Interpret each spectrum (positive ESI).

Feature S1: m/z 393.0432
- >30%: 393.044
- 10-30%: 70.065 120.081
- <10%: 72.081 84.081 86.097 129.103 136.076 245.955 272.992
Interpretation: Small ions: 136.076 C8H10NO+, 129.103 C6H13N2O+, 120.081 C8H10N+, 86.097 C5H12N+, 84.081 C5H10N+, 72.081 C4H10N+, 70.065 C4H8N+. Elutes at 78 s.

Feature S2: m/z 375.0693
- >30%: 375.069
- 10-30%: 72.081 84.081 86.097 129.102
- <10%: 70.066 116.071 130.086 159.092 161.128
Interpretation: Small ions: 159.092 C10H11N2+, 130.086 C6H12NO2+, 129.102 C6H13N2O+, 116.071 C5H10NO2+, 86.097 C5H12N+, 84.081 C5H10N+, 72.081 C4H10N+, 70.066 C4H8N+. Elutes at 80 s.

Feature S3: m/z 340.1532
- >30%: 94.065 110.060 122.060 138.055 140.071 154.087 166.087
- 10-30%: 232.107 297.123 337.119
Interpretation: Small ions: 154.087 C8H12NO2+, 140.071 C7H10NO2+, 138.055 C7H8NO2+, 122.060 C7H8NO+, 110.060 C6H8NO+, 94.065 C6H8N+. Elutes at 516 s.

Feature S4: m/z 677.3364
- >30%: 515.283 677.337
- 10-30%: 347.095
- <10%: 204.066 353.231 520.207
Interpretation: Precursor loses C6H10O5 to 515.283, C12H20O10 to 353.231. Elutes at 535 s.

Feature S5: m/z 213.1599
- >30%: 168.102 [C9H14NO2+ loss of C2H7N] 213.160 [C11H21N2O2+ precursor]
- 10-30%: 112.076 [C6H10NO+]
Interpretation: Likely formula C11H20N2O2 ([M+H]+, ion C11H21N2O2+). Confidence 0.88. Elutes at 899 s.

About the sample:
Source: Solanum lycopersicum
Mass spectrometer: Q Exactive
Method: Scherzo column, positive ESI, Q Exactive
Material: Placenta
Extract: methanol-water (1:1)
Project: Tomato Endophyte Positive Mode
Tags: Tomato, Endophyte
MassIVE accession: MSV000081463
